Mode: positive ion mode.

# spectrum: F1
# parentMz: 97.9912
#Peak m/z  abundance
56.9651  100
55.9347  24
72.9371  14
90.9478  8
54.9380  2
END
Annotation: Reads as inorganic or metal-containing ion. RT 7.8 min.

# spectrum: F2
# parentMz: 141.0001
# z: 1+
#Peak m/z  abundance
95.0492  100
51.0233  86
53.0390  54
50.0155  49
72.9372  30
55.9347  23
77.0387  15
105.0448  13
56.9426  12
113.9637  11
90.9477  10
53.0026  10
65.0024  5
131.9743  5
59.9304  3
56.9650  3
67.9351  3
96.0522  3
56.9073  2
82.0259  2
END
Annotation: The ion is C6H5O2S+. Likely class: Benzene and substituted derivatives. RT 7.8 min.
Peaks: 77.0387 = C6H5+ loss of O2S; 65.0024 = C4HO+ loss of C2H4OS; 53.0390 = C4H5+ loss of C2O2S; 53.0026 = C3HO+ loss of C3H4OS; 51.0233 = C4H3+ loss of C2H2O2S; 50.0155 = C4H2+•

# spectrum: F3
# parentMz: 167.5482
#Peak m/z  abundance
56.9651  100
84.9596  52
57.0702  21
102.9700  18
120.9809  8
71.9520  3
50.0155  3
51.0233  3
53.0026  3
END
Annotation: Reads as inorganic or metal-containing ion. RT 7.8 min.

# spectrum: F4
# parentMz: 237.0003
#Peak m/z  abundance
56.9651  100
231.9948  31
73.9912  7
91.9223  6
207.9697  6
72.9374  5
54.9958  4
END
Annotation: Likely calcium adduct ion: CaC8H9N2O2S+. RT 7.8 min.

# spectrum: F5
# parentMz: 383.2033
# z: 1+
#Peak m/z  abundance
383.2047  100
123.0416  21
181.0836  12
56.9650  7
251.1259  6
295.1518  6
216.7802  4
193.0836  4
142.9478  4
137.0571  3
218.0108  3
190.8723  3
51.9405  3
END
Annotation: Best ion formula, uncertain: C18H32NaO7+. RT 7.8 min.
Peaks: 383.2047 = C18H32NaO7+ precursor; 295.1518 = C14H24NaO5+ loss of C4H8O2; 251.1259 = C12H20NaO4+; 193.0836 = C9H14NaO3+; 181.0836 = C8H14NaO3+; 137.0571 = C6H10NaO2+; 123.0416 = C5H8NaO2+

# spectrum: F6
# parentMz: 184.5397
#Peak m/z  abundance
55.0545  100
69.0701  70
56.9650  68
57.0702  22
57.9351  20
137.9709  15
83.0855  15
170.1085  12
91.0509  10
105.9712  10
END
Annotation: No formula scored well. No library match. RT 7.9 min.

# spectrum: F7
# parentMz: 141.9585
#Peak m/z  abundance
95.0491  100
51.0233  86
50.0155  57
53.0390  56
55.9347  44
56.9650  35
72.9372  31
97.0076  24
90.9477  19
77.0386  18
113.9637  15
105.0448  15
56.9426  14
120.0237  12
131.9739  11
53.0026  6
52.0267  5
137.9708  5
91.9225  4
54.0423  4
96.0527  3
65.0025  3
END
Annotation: Likely iron adduct ion: FeC3H4NO2+. RT 7.9 min.

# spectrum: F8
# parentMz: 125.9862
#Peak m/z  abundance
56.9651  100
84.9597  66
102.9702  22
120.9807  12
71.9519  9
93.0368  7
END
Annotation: Reads as inorganic or metal-containing ion. RT 7.9 min.

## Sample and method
Source: Homo sapiens
Mass spectrometer: Q Exactive
Material: plasma
Clinical group: first episode psychosis
Title: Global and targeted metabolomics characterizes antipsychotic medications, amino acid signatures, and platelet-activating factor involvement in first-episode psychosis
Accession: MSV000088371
